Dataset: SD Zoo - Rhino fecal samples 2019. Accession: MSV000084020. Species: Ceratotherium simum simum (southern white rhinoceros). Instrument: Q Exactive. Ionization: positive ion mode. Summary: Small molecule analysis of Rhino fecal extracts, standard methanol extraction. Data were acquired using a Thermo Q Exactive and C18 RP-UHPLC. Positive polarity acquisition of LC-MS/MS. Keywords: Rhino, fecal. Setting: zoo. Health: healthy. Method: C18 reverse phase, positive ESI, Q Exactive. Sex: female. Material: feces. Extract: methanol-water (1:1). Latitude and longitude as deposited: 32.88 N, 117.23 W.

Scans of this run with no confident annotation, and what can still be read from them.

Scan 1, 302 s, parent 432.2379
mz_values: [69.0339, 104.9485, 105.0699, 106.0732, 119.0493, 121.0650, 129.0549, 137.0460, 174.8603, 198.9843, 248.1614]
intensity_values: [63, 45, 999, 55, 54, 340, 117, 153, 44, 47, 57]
ann: ["C4H5O+", null, "C8H9+", null, "C8H7O+", "C8H9O+", "C6H9O3+", null, null, null, null]
ID: Ion C24H34NO6+, likely [M+NH4]+ of C24H30O6; structure open. A better scan would help confirm this.

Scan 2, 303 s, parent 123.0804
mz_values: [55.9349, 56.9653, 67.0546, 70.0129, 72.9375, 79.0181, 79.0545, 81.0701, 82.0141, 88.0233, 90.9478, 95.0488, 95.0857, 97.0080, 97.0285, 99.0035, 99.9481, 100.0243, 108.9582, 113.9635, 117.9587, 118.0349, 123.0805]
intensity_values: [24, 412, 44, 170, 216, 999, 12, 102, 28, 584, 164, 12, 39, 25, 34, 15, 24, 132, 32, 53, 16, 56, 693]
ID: Ion C8H11O+, likely [M+H]+ of C8H10O; structure open.

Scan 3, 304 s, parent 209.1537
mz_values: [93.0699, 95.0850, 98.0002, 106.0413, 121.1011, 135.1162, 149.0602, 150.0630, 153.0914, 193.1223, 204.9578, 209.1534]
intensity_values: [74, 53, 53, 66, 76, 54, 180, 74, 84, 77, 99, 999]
ann: ["C7H9+", "C7H11+", null, "C7H6O+•", "C9H13+", "C10H15+", null, null, "C9H13O2+", "C12H17O2+", null, "precursor"]
ID: Best ion formula, uncertain: C13H21O2+.
Possible structures for C13H20O2 [M+H]+ (probability): Carvyl propionate, C=C(C)C1CC=C(C)C(OC(=O)CC)C1 (0.17); something else (0.83)
